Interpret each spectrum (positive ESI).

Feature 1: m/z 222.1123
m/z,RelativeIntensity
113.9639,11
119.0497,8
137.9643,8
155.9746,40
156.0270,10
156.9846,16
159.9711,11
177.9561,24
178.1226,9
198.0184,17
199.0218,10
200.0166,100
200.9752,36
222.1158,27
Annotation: Ion formula C12H16NO3+; adduct and structure open. This scan alone may not settle the call. Some main peaks are unassigned, so the spectrum may be mixed. tR 518 s.

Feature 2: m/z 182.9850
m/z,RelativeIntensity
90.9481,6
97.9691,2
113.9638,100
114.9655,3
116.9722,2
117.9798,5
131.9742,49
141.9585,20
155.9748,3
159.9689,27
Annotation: Likely inorganic or metal-containing ion. Estimated probability 0.80. tR 520 s.

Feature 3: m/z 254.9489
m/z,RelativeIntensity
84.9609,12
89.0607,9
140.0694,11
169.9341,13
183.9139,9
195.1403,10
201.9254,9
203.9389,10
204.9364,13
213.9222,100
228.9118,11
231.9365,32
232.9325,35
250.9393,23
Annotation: Likely inorganic or metal-containing ion. Estimated probability 0.80. tR 522 s.

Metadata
Listed for the study as a whole: Homo sapiens, environmental samples
Instrument: Orbitrap (Q-Exactive)
Preparation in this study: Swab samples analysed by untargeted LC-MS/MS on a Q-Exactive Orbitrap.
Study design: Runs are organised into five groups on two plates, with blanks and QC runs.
Material: swab
Accession: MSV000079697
